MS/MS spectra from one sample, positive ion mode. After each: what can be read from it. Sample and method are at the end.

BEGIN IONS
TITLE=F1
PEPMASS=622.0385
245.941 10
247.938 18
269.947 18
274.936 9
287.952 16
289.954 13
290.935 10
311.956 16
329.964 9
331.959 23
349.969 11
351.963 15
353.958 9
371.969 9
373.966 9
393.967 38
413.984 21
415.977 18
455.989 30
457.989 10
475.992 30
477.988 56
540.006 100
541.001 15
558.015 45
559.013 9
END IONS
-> Likely inorganic or metal-containing ion. This scan alone may not settle the call. Estimated probability 0.78. It comes off at 8.8 min.

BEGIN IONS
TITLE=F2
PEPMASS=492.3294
251.051 30
252.057 5
307.115 54 C16H20O4P+
308.118 10
363.173 100 C20H28O4P+
364.179 14
419.238 15 C24H36O4P+ loss of C4H11N
420.241 5
END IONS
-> [M+NH4]+ of C28H43O4P; best candidate, uncertain: bis(2,4-ditert-butylphenyl) hydrogen phosphate, CC(C)(C)c1ccc(OP(=O)(O)Oc2ccc(C(C)(C)C)cc2C(C)(C)C)c(C(C)(C)C)c1. Likely class: Organic phosphoric acids and derivatives. Estimated probability 0.64. It comes off at 9.2 min.
Possible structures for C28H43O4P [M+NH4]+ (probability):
  0.64 bis(2,4-ditert-butylphenyl) hydrogen phosphate, CC(C)(C)c1ccc(OP(=O)(O)Oc2ccc(C(C)(C)C)cc2C(C)(C)C)c(C(C)(C)C)c1
  0.04 bis(2,6-ditert-butylphenyl) hydrogen phosphate, CC(C)(C)c1cccc(C(C)(C)C)c1OP(=O)(O)Oc1c(C(C)(C)C)cccc1C(C)(C)C
  0.03 bis(3,5-ditert-butylphenyl) hydrogen phosphate, CC(C)(C)c1cc(OP(=O)(O)Oc2cc(C(C)(C)C)cc(C(C)(C)C)c2)cc(C(C)(C)C)c1
  0.29 other

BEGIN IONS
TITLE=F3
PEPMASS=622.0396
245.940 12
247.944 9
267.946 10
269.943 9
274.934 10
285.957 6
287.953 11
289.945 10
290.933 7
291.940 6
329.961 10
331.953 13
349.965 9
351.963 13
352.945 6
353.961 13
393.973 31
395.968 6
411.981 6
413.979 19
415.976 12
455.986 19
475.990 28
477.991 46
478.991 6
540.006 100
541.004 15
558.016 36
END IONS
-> Likely inorganic or metal-containing ion. This scan alone may not settle the call. Estimated probability 0.78. It comes off at 9.5 min.

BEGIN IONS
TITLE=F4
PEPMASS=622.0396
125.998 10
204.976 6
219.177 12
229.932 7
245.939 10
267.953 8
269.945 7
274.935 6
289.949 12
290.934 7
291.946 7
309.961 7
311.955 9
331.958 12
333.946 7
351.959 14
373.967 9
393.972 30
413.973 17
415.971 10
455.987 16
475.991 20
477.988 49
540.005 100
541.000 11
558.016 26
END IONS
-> Likely inorganic or metal-containing ion. This scan alone may not settle the call. Estimated probability 0.78. It comes off at 10.2 min.

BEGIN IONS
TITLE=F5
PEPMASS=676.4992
97.109 4
109.109 3
111.122 4
121.111 3
135.124 5
149.139 4
156.146 4
184.176 4
212.208 4
226.225 4
240.239 4
254.258 4
268.270 5
299.264 5
303.309 21 C22H39+
304.312 6
321.319 32 C22H41O+
322.321 7
338.345 100 C22H44NO+
339.348 24
535.472 10 C34H63O4+
537.487 6
END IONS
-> Tentative composition C36H71NO8P+. Likely class: Glycerophospholipids. This scan alone may not settle the call. Estimated probability 0.86. It comes off at 10.6 min.

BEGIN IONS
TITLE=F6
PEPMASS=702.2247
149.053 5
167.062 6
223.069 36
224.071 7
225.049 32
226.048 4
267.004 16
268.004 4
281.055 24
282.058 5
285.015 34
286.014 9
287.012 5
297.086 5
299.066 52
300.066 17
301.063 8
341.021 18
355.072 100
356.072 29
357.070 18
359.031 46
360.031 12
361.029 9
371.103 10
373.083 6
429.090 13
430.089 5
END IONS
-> Likely siloxane background ion. This scan alone may not settle the call. Estimated probability 0.85. It comes off at 10.7 min.

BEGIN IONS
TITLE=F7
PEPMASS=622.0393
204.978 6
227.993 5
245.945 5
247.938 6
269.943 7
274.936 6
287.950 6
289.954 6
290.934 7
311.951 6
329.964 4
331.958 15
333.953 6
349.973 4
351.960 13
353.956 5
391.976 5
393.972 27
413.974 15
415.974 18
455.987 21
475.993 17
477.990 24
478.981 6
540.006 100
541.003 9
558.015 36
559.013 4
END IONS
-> Likely inorganic or metal-containing ion. This scan alone may not settle the call. Estimated probability 0.78. It comes off at 10.8 min.

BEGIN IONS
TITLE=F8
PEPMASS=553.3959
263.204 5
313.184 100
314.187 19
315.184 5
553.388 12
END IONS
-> Tentative composition C30H58NaO5S+. This scan alone may not settle the call. Estimated probability 0.61. It comes off at 11.4 min.
Possible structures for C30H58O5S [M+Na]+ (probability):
  0.20 Didodecyl 3,3'-sulphinylbispropionate, CCCCCCCCCCCCOC(=O)CC[S+]([O-])CCC(=O)OCCCCCCCCCCCC
  0.80 other

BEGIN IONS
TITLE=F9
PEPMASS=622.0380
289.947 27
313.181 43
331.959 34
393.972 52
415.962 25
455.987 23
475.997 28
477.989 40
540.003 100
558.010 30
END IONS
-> Likely inorganic or metal-containing ion. This scan alone may not settle the call. Estimated probability 0.77. It comes off at 11.5 min.

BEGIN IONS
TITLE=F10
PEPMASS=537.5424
281.297 15 C18H37N2+
282.284 100 C18H36NO+
283.286 19
299.064 3
299.310 13 C18H39N2O+
END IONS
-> Tentatively N-[2-(hexadecanoylamino)ethyl]hexadecanamide, CCCCCCCCCCCCCCCC(=O)NCCNC(=O)CCCCCCCCCCCCCCC or a related isomer (C34H68N2O2, [M+H]+). Likely class: Fatty Acyls. Estimated probability 0.68. It comes off at 11.6 min.
Possible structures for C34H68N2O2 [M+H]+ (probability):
  0.68 N-[2-(hexadecanoylamino)ethyl]hexadecanamide, CCCCCCCCCCCCCCCC(=O)NCCNC(=O)CCCCCCCCCCCCCCC
  0.32 other

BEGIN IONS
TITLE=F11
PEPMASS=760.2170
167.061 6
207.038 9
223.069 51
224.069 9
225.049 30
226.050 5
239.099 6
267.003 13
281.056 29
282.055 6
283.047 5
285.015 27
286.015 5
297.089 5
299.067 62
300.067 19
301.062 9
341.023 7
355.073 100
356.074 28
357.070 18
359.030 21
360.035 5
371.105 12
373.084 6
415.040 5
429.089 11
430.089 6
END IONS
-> Likely siloxane background ion. This scan alone may not settle the call. Estimated probability 0.93. It comes off at 11.8 min.

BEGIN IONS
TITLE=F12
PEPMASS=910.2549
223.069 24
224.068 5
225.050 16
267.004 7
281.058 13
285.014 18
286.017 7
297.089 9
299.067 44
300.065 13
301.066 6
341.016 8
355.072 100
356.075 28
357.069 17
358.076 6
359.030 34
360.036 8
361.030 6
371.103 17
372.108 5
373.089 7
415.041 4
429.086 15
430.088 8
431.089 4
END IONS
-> Likely siloxane background ion. Estimated probability 0.95. It comes off at 13.0 min.

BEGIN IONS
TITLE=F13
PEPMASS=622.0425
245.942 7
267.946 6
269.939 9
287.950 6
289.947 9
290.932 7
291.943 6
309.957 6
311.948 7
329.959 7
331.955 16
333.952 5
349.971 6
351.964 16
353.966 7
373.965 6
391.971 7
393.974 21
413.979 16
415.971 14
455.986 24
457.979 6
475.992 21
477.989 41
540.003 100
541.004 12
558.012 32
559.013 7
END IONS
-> Likely inorganic or metal-containing ion. This scan alone may not settle the call. Estimated probability 0.75. It comes off at 13.4 min.

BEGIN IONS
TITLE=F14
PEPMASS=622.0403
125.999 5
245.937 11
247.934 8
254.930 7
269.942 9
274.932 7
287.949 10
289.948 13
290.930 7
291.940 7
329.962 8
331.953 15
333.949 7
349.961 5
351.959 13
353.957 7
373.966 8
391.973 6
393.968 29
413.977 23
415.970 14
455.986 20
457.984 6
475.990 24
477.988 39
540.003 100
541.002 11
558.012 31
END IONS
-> Likely inorganic or metal-containing ion. This scan alone may not settle the call. Estimated probability 0.65. It comes off at 13.9 min.

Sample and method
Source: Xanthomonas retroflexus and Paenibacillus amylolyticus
MS platform: microTOF LC
This injection: time: 24 h; treatment: co-culture interaction zone; extract: pooled methanol, butanol and ethyl acetate; medium: 50% tryptic soy agar
Dataset: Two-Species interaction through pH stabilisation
